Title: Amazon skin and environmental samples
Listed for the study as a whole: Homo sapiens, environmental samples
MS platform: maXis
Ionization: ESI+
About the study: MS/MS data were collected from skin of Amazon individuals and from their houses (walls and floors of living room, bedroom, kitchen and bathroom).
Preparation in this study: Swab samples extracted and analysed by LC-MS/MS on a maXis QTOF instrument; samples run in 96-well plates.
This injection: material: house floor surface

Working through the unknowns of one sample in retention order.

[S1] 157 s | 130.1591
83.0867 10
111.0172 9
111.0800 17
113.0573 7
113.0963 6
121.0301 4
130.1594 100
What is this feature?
Best ion formula, uncertain: C8H20N+.

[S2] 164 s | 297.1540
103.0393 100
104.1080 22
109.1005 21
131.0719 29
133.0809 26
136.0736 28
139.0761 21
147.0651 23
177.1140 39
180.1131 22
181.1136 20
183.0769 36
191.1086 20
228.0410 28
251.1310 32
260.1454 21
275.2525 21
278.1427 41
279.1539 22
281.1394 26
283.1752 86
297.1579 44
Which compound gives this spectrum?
By mass alone: 139.0761 C8H11O2+, 104.1080 C5H14NO+, 103.0393 C4H7O3+. No formula scored well. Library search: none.

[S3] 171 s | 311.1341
99.0441 14 C5H7O2+
103.0381 100 C4H7O3+
115.0753 10 C6H11O2+
119.0720 22
121.0869 13 C5H13O3+
141.0927 12
147.0651 31 C6H11O4+
147.1052 10
159.1173 15
164.0669 10
183.0773 18
191.0915 16 C8H15O5+
198.0698 15
207.1224 14 C9H19O5+
209.1016 10 C8H17O6+
221.0466 10
235.1163 11 C10H19O6+ (C2H4O3 lost)
253.1212 20
265.1274 55 C11H21O7+ (CH2O2 lost)
266.1318 11
309.1648 12
311.1358 31 precursor
What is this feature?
Best ion formula, uncertain: C12H23O9+. (p = 0.67)

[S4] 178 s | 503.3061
89.0596 57 C4H9O2+
109.0999 7
131.0708 6 C6H11O3+
133.0862 81 C6H13O3+
134.0910 6
137.0968 6 C9H13O+
175.1467 9
176.1030 5
177.1128 39 C8H17O4+
191.1441 17 C13H19O+
193.1600 18
209.1538 33 C13H21O2+
211.1688 45 C13H23O2+
212.1730 6
221.1419 15
265.1657 9 C12H25O6+
283.1741 6 C12H27O7+
371.2040 9 C19H31O7+
373.2230 6 C19H33O7+
459.2820 11 C20H43O11+ (C2H4O lost)
501.1607 21
503.3064 100 precursor
Annotation?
Likely undecaethylene glycol, OCCOCCOCCOCCOCCOCCOCCOCCOCCOCCOCCO or a close isomer (C22H46O12, [M+H]+). Class: Organooxygen compounds. (p = 0.77).
Ranked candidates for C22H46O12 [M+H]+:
undecaethylene glycol, OCCOCCOCCOCCOCCOCCOCCOCCOCCOCCOCCO: 0.41
none of these: 0.59

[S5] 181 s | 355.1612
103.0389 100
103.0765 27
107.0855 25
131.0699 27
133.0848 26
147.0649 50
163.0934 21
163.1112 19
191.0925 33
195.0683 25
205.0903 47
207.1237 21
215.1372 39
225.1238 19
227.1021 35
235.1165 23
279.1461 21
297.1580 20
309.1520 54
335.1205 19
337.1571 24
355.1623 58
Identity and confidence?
By mass alone: 107.0855 C8H11+, 103.0389 C4H7O3+. No formula scored well. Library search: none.

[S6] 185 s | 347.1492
123.0777 9
137.0586 11
165.0684 8
183.0826 18
185.0809 15 C9H13O4+
210.0670 11 C14H10O2+•
211.0757 100 C14H11O2+
212.0808 15
225.0913 16 C15H13O2+
227.1046 22
229.1017 8 C18H13+
233.0998 8
234.1032 10 C17H14O+•
251.1058 15 C17H15O2+ (C2H8O4 lost)
253.0852 18 C16H13O3+ (C3H10O3 lost)
257.0994 17
265.1245 7
267.0984 8
269.1141 10
275.1046 23
293.1145 17
311.1282 37 C19H19O4+ (2 H2O lost)
Identity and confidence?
C19H23O6+; most likely C19H22O6 as [M+H]+. No structure assigned. A better scan would help confirm this. (p = 0.72)

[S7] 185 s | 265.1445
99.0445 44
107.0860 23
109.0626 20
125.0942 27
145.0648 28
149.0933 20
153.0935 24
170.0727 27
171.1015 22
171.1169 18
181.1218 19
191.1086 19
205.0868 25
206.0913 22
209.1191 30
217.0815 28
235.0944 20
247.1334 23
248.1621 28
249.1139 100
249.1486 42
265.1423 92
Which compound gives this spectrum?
Composition C15H21O4+; not identified further.

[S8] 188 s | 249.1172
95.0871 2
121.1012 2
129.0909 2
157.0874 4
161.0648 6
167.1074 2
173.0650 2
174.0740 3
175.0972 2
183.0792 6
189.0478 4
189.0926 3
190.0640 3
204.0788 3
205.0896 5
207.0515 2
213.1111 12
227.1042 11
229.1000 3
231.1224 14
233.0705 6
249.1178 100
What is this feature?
By mass alone: 121.1012 C9H13+. No formula scored well. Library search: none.

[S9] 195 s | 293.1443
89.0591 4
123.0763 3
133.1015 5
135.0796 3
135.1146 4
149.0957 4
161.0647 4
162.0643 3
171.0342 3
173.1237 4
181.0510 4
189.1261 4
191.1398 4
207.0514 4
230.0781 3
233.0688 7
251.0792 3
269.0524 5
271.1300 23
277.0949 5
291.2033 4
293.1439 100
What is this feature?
By mass alone: 89.0591 C4H9O2+. No formula scored well. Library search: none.

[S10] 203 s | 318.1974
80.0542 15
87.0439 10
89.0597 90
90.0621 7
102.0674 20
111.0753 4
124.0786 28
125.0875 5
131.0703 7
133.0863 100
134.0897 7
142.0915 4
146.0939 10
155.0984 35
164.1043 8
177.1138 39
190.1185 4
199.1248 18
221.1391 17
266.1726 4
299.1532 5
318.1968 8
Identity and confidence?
By mass alone: 89.0597 C4H9O2+, 87.0439 C4H7O2+. No formula scored well. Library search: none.

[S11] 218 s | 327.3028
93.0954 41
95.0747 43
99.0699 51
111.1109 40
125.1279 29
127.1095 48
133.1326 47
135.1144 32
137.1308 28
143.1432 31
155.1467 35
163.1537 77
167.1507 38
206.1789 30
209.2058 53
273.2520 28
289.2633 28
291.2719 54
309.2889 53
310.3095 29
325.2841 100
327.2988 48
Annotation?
No formula scored well. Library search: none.

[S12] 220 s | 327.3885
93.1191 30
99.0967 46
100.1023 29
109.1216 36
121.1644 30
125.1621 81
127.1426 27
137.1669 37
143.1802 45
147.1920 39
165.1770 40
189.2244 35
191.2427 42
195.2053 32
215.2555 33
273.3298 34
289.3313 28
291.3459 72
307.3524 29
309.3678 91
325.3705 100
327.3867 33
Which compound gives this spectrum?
No formula scored well. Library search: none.

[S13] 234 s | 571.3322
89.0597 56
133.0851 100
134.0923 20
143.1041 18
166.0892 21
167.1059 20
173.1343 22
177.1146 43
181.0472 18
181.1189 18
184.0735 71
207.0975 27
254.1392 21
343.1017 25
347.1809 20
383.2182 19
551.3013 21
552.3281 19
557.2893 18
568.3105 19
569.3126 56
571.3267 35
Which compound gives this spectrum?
By mass alone: 89.0597 C4H9O2+. No formula scored well. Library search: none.

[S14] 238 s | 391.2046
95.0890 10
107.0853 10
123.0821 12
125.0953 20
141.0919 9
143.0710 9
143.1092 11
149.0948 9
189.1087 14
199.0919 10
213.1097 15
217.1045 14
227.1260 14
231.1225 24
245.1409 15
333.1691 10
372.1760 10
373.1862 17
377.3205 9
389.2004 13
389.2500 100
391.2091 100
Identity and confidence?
By mass alone: 143.0710 C7H11O3+, 141.0919 C8H13O2+, 107.0853 C8H11+. No formula scored well. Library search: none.

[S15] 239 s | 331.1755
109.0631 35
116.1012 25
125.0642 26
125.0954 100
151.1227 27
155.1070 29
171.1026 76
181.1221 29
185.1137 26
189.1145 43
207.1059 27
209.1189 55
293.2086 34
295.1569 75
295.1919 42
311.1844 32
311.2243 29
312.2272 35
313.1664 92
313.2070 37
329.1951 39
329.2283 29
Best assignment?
Best ion formula, uncertain: C16H27O7+. Some main peaks are unassigned, so the spectrum may be mixed.

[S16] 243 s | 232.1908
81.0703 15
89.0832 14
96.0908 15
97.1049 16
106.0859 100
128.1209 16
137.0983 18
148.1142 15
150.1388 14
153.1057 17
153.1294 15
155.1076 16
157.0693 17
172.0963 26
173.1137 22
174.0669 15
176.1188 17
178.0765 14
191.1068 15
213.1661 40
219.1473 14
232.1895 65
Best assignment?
Best ion formula, uncertain: C12H26NO3+. Some main peaks are unassigned, so the spectrum may be mixed.

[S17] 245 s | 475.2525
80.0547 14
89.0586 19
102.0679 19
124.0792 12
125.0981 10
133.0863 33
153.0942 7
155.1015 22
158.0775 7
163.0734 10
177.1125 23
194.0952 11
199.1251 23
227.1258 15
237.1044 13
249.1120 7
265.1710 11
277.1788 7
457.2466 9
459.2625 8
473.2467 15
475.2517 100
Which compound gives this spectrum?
By mass alone: 133.0863 C6H13O3+. No formula scored well. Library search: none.

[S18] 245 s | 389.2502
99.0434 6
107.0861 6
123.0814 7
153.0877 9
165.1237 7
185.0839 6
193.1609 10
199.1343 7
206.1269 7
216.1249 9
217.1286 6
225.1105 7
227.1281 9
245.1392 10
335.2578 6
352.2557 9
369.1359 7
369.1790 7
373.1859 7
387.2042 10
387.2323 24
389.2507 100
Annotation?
By mass alone: 123.0814 C8H11O+, 107.0861 C8H11+. No formula scored well. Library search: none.

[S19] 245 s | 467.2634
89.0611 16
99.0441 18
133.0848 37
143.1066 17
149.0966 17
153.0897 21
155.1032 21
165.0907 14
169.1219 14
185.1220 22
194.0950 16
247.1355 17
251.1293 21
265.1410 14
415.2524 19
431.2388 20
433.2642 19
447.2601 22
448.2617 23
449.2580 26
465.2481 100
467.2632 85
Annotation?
By mass alone: 149.0966 C10H13O+. No formula scored well. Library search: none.

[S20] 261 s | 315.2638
85.0324 5
95.0886 6
127.0757 8 C7H11O2+
155.1416 5
159.1231 5
191.1426 6
195.1431 4
211.0684 4
212.2016 100 C13H26NO+
213.2030 15
219.1357 4
231.0230 4
238.0946 4
277.1898 7
278.1851 5
278.2159 5
281.1759 6
296.1996 6
297.2053 4
298.1789 4
298.2771 10
315.2639 19 precursor
What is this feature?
Best ion formula, uncertain: C17H35N2O3+. A better scan would help confirm this. (p = 0.86).
Ranked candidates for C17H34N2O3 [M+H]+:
2-[3-(decanoylamino)propyl-dimethylazaniumyl]acetate, CCCCCCCCCC(=O)NCCC[N+](C)(C)CC(=O)[O-]: 0.43
none of these: 0.57

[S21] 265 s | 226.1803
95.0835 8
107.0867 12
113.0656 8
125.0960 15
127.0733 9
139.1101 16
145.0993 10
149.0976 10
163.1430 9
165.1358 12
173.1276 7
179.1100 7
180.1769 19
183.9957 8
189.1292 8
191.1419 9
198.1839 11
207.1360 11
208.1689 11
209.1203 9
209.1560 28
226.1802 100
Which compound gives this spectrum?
Composition C13H24NO2+; not identified further.

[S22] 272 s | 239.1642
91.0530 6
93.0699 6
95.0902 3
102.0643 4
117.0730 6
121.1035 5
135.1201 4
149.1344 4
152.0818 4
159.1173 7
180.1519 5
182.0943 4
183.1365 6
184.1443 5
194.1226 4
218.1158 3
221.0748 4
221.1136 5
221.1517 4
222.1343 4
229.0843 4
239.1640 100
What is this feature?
Best ion formula, uncertain: C14H23O3+. A better scan would help confirm this.
